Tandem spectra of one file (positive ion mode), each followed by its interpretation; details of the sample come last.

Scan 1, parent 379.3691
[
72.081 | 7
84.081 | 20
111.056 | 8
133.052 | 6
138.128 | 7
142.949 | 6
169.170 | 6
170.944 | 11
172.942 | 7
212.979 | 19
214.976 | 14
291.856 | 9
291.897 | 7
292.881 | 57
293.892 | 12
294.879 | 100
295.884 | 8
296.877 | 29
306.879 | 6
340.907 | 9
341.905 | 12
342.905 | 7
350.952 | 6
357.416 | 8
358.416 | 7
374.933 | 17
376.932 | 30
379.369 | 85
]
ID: Tentative composition C24H47N2O+. A better scan would help confirm this. Much of the strong signal is not assigned to this ion. Elutes at 6.9 min.

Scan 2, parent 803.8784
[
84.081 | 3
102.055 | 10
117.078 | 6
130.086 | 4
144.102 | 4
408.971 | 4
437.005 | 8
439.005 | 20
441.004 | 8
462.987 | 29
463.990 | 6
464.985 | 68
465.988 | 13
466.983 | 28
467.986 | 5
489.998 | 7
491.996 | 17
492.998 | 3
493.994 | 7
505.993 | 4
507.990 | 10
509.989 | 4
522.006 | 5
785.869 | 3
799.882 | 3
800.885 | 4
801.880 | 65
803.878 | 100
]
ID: Small ions: 144.102 C7H14NO2+, 130.086 C6H12NO2+, 102.055 C4H8NO2+, 84.081 C5H10N+. No confident formula. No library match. Elutes at 6.9 min.

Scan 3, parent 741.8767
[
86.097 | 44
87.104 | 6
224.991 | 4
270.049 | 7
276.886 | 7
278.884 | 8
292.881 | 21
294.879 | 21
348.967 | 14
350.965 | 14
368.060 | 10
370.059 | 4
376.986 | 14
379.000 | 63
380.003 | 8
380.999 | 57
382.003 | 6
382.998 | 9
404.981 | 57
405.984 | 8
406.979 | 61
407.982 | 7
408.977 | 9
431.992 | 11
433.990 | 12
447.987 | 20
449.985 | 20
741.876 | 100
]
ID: Small ions: 86.097 C5H12N+. No confident formula. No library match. Elutes at 6.9 min.

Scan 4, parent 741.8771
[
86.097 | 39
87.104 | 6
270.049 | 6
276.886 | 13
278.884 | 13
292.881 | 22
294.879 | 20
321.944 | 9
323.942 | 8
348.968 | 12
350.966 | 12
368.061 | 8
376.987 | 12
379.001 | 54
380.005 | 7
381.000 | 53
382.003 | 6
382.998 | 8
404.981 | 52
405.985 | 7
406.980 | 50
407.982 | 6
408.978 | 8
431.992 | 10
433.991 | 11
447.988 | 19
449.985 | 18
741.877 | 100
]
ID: Small ions: 86.097 C5H12N+. No confident formula. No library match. Elutes at 6.9 min.

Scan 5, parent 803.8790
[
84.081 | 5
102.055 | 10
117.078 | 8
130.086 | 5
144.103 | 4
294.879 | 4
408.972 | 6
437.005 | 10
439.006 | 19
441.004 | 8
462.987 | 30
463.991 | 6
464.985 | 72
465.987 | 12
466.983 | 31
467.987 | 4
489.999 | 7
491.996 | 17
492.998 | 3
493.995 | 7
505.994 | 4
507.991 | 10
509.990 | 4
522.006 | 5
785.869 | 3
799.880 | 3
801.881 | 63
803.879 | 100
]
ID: Small ions: 130.086 C6H12NO2+, 102.055 C4H8NO2+, 84.081 C5H10N+. No confident formula. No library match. Elutes at 7.0 min.

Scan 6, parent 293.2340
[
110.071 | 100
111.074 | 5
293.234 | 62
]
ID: Ion C16H29N4O+, likely [M+H]+ of C16H28N4O; structure open. (p = 0.86). Elutes at 7.0 min.
Peak formulas, by exact mass: 110.071 C5H8N3+; 293.234 C16H29N4O+ (precursor)

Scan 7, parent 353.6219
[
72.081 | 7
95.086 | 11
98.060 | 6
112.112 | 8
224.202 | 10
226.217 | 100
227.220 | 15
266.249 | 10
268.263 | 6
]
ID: Small ions: 112.112 C7H14N+, 98.060 C5H8NO+, 95.086 C7H11+, 72.081 C4H10N+. No confident formula. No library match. Elutes at 7.0 min.

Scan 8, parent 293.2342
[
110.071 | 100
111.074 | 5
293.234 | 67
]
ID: Ion C16H29N4O+, likely [M+H]+ of C16H28N4O; structure open. (p = 0.86). Elutes at 7.0 min.
Peak formulas, by exact mass: 110.071 C5H8N3+; 293.234 C16H29N4O+ (precursor)

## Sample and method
Organism or sample type: Iotrochota (sponge)
Method: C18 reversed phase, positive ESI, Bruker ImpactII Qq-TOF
Material: frozen sponge tissue
Extract: dichloromethane-methanol (1:1)
Setting: Solomon Islands
Title: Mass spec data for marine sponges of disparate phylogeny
